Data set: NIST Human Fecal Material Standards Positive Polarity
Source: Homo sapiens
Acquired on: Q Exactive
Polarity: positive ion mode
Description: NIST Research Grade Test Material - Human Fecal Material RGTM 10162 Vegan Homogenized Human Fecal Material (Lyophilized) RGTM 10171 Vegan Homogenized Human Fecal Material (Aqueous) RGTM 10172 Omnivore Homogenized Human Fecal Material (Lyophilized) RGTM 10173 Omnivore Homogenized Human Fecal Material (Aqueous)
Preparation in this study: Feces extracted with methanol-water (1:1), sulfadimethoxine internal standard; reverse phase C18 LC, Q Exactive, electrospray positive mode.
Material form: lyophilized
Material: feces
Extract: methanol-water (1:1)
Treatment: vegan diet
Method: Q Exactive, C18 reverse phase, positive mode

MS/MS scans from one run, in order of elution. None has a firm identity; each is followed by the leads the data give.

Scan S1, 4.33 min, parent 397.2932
- 67.0547(3) <C5H7+>
- 69.0703(3) <C5H9+>
- 81.0702(8) <C6H9+>
- 83.0858(4) <C6H11+>
- 85.0650(3) <C5H9O+>
- 91.8881(3)
- 93.0701(4) <C7H9+>
- 95.0857(6) <C7H11+>
- 107.0858(4) <C8H11+>
- 109.1014(6) <C8H13+>
- 111.0445(3) <C6H7O2+>
- 121.1016(4) <C9H13+>
- 133.1019(3) <C10H13+>
- 159.1172(3) <C12H15+>
- 161.1329(3) <C12H17+>
- 198.1495(3)
- 345.2076(3)
- 397.2935(100) <C21H42NaO5+ (precursor)>
Annotation: Likely formula C21H42O5 ([M+Na]+, ion C21H42NaO5+). Another ion of the same compound would help confirm this.

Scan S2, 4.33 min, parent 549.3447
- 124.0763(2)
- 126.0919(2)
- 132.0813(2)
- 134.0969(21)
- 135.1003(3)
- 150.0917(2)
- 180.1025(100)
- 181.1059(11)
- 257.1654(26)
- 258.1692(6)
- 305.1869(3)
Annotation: Low-mass fragments fit 134.0969 C9H12N+. Tentative formulas, best first: C32H45N4O4+, score 0.30.

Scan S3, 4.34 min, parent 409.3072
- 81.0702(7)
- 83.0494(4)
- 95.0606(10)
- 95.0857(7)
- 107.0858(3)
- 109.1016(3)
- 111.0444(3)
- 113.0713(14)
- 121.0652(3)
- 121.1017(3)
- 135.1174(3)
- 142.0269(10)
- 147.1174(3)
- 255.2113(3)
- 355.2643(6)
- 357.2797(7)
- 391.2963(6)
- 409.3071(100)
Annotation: Precursor loses H2O to 391.2963. Low-mass fragments fit 147.1174 C11H15+, 135.1174 C10H15+, 121.1017 C9H13+, 121.0652 C8H9O+, 113.0713 C5H9N2O+, 111.0444 C6H7O2+, 109.1016 C8H13+, 107.0858 C8H11+, 95.0857 C7H11+, 95.0606 C5H7N2+, 83.0494 C5H7O+, 81.0702 C6H9+.

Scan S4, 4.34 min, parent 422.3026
- 67.0548(8) <C5H7+>
- 81.0702(18) <C6H9+>
- 95.0858(12) <C7H11+>
- 107.0858(7) <C8H11+>
- 109.1015(8) <C8H13+>
- 121.1016(8) <C9H13+>
- 130.0657(67) <C9H8N+>
- 146.0929(15) <C5H12N3O2+>
- 149.0966(10) <C10H13O+>
- 168.1024(28) <C9H14NO2+>
- 178.0982(8) <C9H12N3O+>
- 180.1024(13) <C10H14NO2+>
- 189.1279(12) <C13H17O+>
- 255.1497(19)
- 293.1866(12) <C16H25N2O3+>
- 371.2584(11) <C22H33N3O2+•>
- 386.2808(10) <C23H36N3O2+ (2 H2O lost)>
- 422.3020(100) <C23H40N3O4+ (precursor)>
Annotation: Ion formula probably C23H40N3O4+. A better scan would help confirm this.

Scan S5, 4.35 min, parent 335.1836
- 55.0548(2) <C4H7+>
- 67.0546(3) <C5H7+>
- 69.0703(2) <C5H9+>
- 81.0701(5) <C6H9+>
- 93.0701(4) <C7H9+>
- 95.0858(4) <C7H11+>
- 105.0703(26) <C8H9+>
- 107.0858(4) <C8H11+>
- 109.1015(2) <C8H13+>
- 119.0859(3) <C9H11+>
- 121.1016(5) <C9H13+>
- 131.0862(2) <C10H11+>
- 135.1173(4) <C10H15+>
- 145.1016(3) <C11H13+>
- 234.2222(3)
- 235.2251(2)
- 301.2165(2)
- 335.1836(100) <C17H28NaO5+ (precursor)>
Annotation: Likely formula C17H28O5 ([M+Na]+, ion C17H28NaO5+).

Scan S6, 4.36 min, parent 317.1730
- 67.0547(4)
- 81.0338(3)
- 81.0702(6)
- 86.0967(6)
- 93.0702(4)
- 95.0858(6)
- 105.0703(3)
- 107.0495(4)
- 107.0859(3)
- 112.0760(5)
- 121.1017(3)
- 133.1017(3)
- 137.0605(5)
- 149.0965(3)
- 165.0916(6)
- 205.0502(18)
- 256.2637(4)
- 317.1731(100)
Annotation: Low-mass fragments fit 149.0965 C10H13O+, 137.0605 C8H9O2+, 133.1017 C10H13+, 121.1017 C9H13+, 112.0760 C6H10NO+, 107.0859 C8H11+, 107.0495 C7H7O+, 105.0703 C8H9+, 95.0858 C7H11+, 93.0702 C7H9+, 86.0967 C5H12N+, 81.0702 C6H9+, 81.0338 C5H5O+, 67.0547 C5H7+. Commonly read as 86.0967 (leucine or isoleucine immonium), though other structures fit.

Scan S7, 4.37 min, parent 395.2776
- 55.0548(1) <C4H7+>
- 81.0702(2) <C6H9+>
- 93.0701(1) <C7H9+>
- 95.0494(1) <C6H7O+>
- 95.0857(2) <C7H11+>
- 96.0446(4)
- 107.0858(1) <C8H11+>
- 109.1015(2) <C8H13+>
- 121.1016(1) <C9H13+>
- 135.1174(1) <C10H15+>
- 155.0706(1) <C8H11O3+>
- 157.1015(1) <C12H13+>
- 159.1173(1) <C12H15+>
- 255.1572(2) <C12H24NaO4+>
- 272.1283(1)
- 335.2565(4) <C19H36NaO3+ (C2H4O2 lost)>
- 336.2602(1)
- 395.2777(100) <C21H40NaO5+ (precursor)>
Annotation: Ion formula probably C21H40NaO5+. A better scan would help confirm this.

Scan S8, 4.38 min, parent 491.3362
- 81.0702(30) <C6H9+>
- 93.0701(11) <C7H9+>
- 95.0858(19) <C7H11+>
- 105.0702(11) <C8H9+>
- 107.0858(17) <C8H11+>
- 109.1015(17) <C8H13+>
- 119.0860(13) <C9H11+>
- 121.1015(10) <C9H13+>
- 123.1175(11) <C9H15+>
- 133.1018(13) <C10H13+>
- 135.1173(11) <C10H15+>
- 149.0966(19) <C10H13O+>
- 159.1171(12) <C12H15+>
- 165.0914(48) <C10H13O2+>
- 175.1489(11) <C13H19+>
- 189.1281(13) <C13H17O+>
- 457.2963(11) <C28H41O5+ (CH6O lost)>
- 491.3356(100) <C29H47O6+ (precursor)>
Annotation: Ion formula probably C29H47O6+. Another ion of the same compound would help confirm this.

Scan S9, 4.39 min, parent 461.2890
- 67.0547(20) <C5H7+>
- 81.0702(29) <C6H9+>
- 93.0701(20) <C7H9+>
- 95.0859(31) <C7H11+>
- 121.1016(21) <C9H13+>
- 135.1173(22) <C10H15+>
- 145.1017(17) <C11H13+>
- 149.0966(28) <C10H13O+>
- 159.1172(17) <C12H15+>
- 195.1390(19) <C12H19O2+>
- 251.1797(25) <C19H23+>
- 253.1955(22) <C19H25+>
- 269.1905(100) <C19H25O+>
- 270.1944(20)
- 271.2066(32) <C19H27O+>
- 287.2011(36) <C19H27O2+>
- 289.2171(27) <C19H29O2+>
- 461.2888(93) <C27H41O6+ (precursor)>
Annotation: Likely formula C27H40O6 ([M+H]+, ion C27H41O6+).

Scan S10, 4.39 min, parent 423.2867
- 67.0547(2)
- 71.0859(2)
- 81.0451(5) <C4H5N2+>
- 81.0702(4) <C6H9+>
- 83.0607(12) <C4H7N2+>
- 95.0858(5) <C7H11+>
- 127.0507(5) <C5H7N2O2+>
- 146.0930(4)
- 149.0965(5) <C10H13O+>
- 189.1280(3) <C13H17O+>
- 331.2750(7) <C21H35N2O+ (C2H4O4 lost)>
- 353.2483(4)
- 359.2700(8) <C22H35N2O2+ (CH2O2 + H2O lost)>
- 371.2585(4)
- 377.2807(72) <C22H37N2O3+ (CH2O2 lost)>
- 378.2840(22)
- 405.2763(4) <C23H37N2O4+ (H2O lost)>
- 423.2863(100) <C23H39N2O5+ (precursor)>
Annotation: Likely formula C23H38N2O5 ([M+H]+, ion C23H39N2O5+).

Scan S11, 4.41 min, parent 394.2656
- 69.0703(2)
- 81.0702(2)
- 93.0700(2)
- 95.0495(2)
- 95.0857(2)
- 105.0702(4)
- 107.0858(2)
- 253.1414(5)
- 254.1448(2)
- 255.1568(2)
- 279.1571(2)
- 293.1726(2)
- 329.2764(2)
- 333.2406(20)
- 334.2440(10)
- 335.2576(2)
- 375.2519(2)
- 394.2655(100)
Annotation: Likely formula C21H38O5 ([M+Na]+, ion C21H38NaO5+). The selected precursor is its M+1 isotope peak.

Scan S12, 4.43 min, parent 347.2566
- 67.0547(4) <C5H7+>
- 81.0702(5) <C6H9+>
- 85.1014(6) <C6H13+>
- 91.0543(6) <C7H7+>
- 93.0701(4) <C7H9+>
- 95.0858(7) <C7H11+>
- 113.0965(6) <C7H13O+>
- 119.0860(5) <C9H11+>
- 121.1017(8) <C9H13+>
- 135.1174(4) <C10H15+>
- 139.1124(4) <C9H15O+>
- 147.1174(5) <C11H15+>
- 155.1071(4) <C9H15O2+>
- 165.1279(4) <C11H17O+>
- 185.1182(5) <C10H17O3+>
- 277.2170(18) <C18H29O2+ (C2H7NaO lost)>
- 295.2275(31) <C18H31O3+ (C2H5Na lost)>
- 347.2566(100) <C20H36NaO3+ (precursor)>
Annotation: Ion formula probably C20H36NaO3+.

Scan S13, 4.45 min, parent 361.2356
- 67.0548(10) <C5H7+>
- 69.0703(7) <C5H9+>
- 81.0702(10) <C6H9+>
- 83.0858(6) <C6H11+>
- 90.9769(40)
- 93.0701(8) <C7H9+>
- 95.0859(11) <C7H11+>
- 97.1015(6) <C7H13+>
- 109.1015(8) <C8H13+>
- 119.0859(7) <C9H11+>
- 155.1071(8) <C9H15O2+>
- 158.9643(22)
- 173.1179(8) <C9H17O3+>
- 203.1804(8) <C15H23+>
- 226.9519(8)
- 236.1651(22)
- 238.1807(14)
- 361.2357(100) <C20H34NaO4+ (precursor)>
Annotation: Likely formula C20H34O4 ([M+Na]+, ion C20H34NaO4+). A better scan would help confirm this.

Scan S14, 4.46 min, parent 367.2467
- 67.0547(6) <C5H7+>
- 69.0704(5) <C5H9+>
- 91.0547(4) <C7H7+>
- 91.8888(8)
- 93.0700(6) <C7H9+>
- 95.0858(6) <C7H11+>
- 105.0702(5) <C8H9+>
- 107.0861(4) <C8H11+>
- 109.1015(7) <C8H13+>
- 121.1017(9) <C9H13+>
- 133.1017(7) <C10H13+>
- 135.1174(4) <C10H15+>
- 149.0965(9) <C10H13O+>
- 159.1168(4) <C12H15+>
- 197.1335(4) <C15H17+>
- 295.2092(4)
- 343.8184(4)
- 367.2463(100) <C19H36NaO5+ (precursor)>
Annotation: Ion formula probably C19H36NaO5+. Another ion of the same compound would help confirm this.

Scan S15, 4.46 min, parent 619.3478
- 148.0738(22) <C7H11NNaO+>
- 184.0742(3)
- 202.0847(91) <C10H13NNaO2+>
- 203.0881(10)
- 315.1686(100) <C16H24N2NaO3+>
- 316.1721(18)
- 327.1688(21) <C17H24N2NaO3+>
- 328.1719(4)
Annotation: [M+Na]+ of C33H48N4O6, probably Stercobilinogen, CCC1C(=O)NC(Cc2[nH]c(Cc3[nH]c(CC4NC(=O)C(C)C4CC)c(C)c3CCC(=O)O)c(CCC(=O)O)c2C)C1C.
Candidates for C33H48N4O6 [M+Na]+, with the chance of each: 0.77 Stercobilinogen, CCC1C(=O)NC(Cc2[nH]c(Cc3[nH]c(CC4NC(=O)C(C)C4CC)c(C)c3CCC(=O)O)c(CCC(=O)O)c2C)C1C; 0.23 other

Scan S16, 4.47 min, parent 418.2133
- 130.0657(100) <C9H8N+>
- 131.0690(10)
- 152.0710(2)
- 229.1340(13) <C14H17N2O+>
- 271.1444(3)
- 289.1552(66) <C16H21N2O3+>
- 290.1587(13)
- 301.1553(17) <C17H21N2O3+>
- 302.1588(4)
- 418.2129(6) <C25H28N3O3+ (precursor)>
Annotation: Likely formula C25H27N3O3 ([M+H]+, ion C25H28N3O3+).

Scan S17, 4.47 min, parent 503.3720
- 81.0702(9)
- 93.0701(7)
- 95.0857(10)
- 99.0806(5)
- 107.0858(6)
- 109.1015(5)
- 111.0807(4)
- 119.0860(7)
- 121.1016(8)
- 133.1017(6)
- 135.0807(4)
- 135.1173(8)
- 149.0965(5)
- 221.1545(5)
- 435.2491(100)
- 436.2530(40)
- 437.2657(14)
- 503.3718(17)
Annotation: Low-mass fragments fit 149.0965 C10H13O+, 135.1173 C10H15+, 133.1017 C10H13+, 121.1016 C9H13+, 119.0860 C9H11+, 107.0858 C8H11+, 95.0857 C7H11+, 93.0701 C7H9+, 81.0702 C6H9+.

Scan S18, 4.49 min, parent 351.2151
- 67.0547(2) <C5H7+>
- 69.0703(1) <C5H9+>
- 81.0338(3) <C5H5O+>
- 81.0702(3) <C6H9+>
- 93.0701(2) <C7H9+>
- 95.0857(2) <C7H11+>
- 105.0702(1) <C8H9+>
- 107.0858(2) <C8H11+>
- 109.1016(2) <C8H13+>
- 119.0859(1) <C9H11+>
- 121.1016(7) <C9H13+>
- 123.0808(1) <C8H11O+>
- 131.0861(1) <C10H11+>
- 135.0811(1) <C9H11O+>
- 135.1174(2) <C10H15+>
- 236.1286(5)
- 334.2377(6)
- 351.2151(100) <C18H32NaO5+ (precursor)>
Annotation: Likely formula C18H32O5 ([M+Na]+, ion C18H32NaO5+).

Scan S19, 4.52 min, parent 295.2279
- 67.0547(45) <C5H7+>
- 69.0704(25) <C5H9+>
- 71.0859(25) <C5H11+>
- 79.0547(28) <C6H7+>
- 81.0702(55) <C6H9+>
- 90.9768(100)
- 93.0702(40) <C7H9+>
- 95.0858(60) <C7H11+>
- 107.0859(55) <C8H11+>
- 109.1016(42) <C8H13+>
- 121.1016(46) <C9H13+>
- 135.1174(38) <C10H15+>
- 147.1173(24) <C11H15+>
- 149.0237(26)
- 149.1329(29) <C11H17+>
- 158.9644(41)
- 277.2170(83) <C18H29O2+ (H2O lost)>
- 295.2273(25) <C18H31O3+ (precursor)>
Annotation: Likely formula C18H30O3 ([M+H]+, ion C18H31O3+).

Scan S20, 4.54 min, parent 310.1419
- 57.0704(13) <C4H9+>
- 67.0547(13) <C5H7+>
- 81.0702(16) <C6H9+>
- 93.0702(13) <C7H9+>
- 95.0857(14) <C7H11+>
- 97.1014(9) <C7H13+>
- 107.0858(13) <C8H11+>
- 109.1015(14) <C8H13+>
- 133.1017(10) <C10H13+>
- 135.1173(9) <C10H15+>
- 147.0445(20) <C9H7O2+>
- 147.1174(9) <C11H15+>
- 209.1180(55) <C12H17O3+>
- 237.1126(56) <C14H16NNaO+•>
- 255.1233(12) <C14H18NNaO2+•>
- 275.2010(18)
- 293.2117(25)
- 310.1421(100) <C17H21NNaO3+ (precursor)>
Annotation: [M+Na]+ of C17H21NO3, probably Piperanine, O=C(C=CCCc1ccc2c(c1)OCO2)N1CCCCC1. Likely class: Benzodioxoles. Another ion of the same compound would help confirm this.

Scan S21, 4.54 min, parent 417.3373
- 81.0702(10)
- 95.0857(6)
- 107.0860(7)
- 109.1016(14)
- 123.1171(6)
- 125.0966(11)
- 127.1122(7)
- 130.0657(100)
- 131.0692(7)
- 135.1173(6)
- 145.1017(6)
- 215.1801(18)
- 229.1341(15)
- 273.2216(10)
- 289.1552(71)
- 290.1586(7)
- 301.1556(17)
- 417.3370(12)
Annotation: Composition C27H45O3+; not identified further. Some main peaks are unassigned, so the spectrum may be mixed.

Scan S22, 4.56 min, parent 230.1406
- 55.0548(1) <C4H7+>
- 72.0813(1) <C4H10N+>
- 82.0654(4) <C5H8N+>
- 82.9906(1)
- 85.0287(1)
- 86.0967(2) <C5H12N+>
- 95.0858(1) <C7H11+>
- 107.0607(2) <C6H7N2+>
- 112.0760(3)
- 124.0874(9) <C6H10N3+>
- 133.1017(9)
- 135.1176(1)
- 148.0873(3) <C8H10N3+ (C4H6N2 lost)>
- 149.0825(2) <C7H9N4+ (C5H7N lost)>
- 172.0871(2) <C10H10N3+ (C2H6N2 lost)>
- 189.1141(4) <C10H13N4+ (C2H3N lost)>
- 190.0475(1)
- 230.1404(100) <C12H16N5+ (precursor)>
Annotation: Ion formula probably C12H16N5+.

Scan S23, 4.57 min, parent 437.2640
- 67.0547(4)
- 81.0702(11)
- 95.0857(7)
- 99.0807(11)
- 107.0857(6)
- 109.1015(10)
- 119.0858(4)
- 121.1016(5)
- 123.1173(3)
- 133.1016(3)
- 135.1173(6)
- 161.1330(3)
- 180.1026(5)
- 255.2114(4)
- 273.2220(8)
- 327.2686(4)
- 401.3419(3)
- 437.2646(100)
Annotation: Low-mass fragments fit 161.1330 C12H17+, 135.1173 C10H15+, 133.1016 C10H13+, 123.1173 C9H15+, 121.1016 C9H13+, 119.0858 C9H11+, 109.1015 C8H13+, 107.0857 C8H11+, 99.0807 C6H11O+, 95.0857 C7H11+, 81.0702 C6H9+, 67.0547 C5H7+. Tentative formulas, best first: C23H37N2O6+, score 0.09.

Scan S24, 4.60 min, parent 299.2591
- 55.0548(36) <C4H7+>
- 69.0703(99) <C5H9+>
- 81.0701(62) <C6H9+>
- 83.0858(92) <C6H11+>
- 95.0857(59) <C7H11+>
- 97.1014(91) <C7H13+>
- 98.0603(89)
- 107.0858(35) <C8H11+>
- 109.1015(32) <C8H13+>
- 111.1171(38) <C8H15+>
- 121.1017(38) <C9H13+>
- 131.0497(100)
- 133.1017(30) <C10H13+>
- 147.1173(32) <C11H15+>
- 161.0600(50)
- 228.0742(63)
- 245.2267(48) <C18H29+ (3 H2O lost)>
- 263.2378(35) <C18H31O+ (2 H2O lost)>
Annotation: Composition C18H35O3+; not identified further.

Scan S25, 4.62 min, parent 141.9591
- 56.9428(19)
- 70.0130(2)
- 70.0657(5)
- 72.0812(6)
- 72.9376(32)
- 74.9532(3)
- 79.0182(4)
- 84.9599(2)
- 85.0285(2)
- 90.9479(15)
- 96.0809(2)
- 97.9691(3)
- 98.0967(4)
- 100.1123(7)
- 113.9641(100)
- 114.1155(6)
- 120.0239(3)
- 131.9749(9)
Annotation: Reads as inorganic or metal-containing ion.
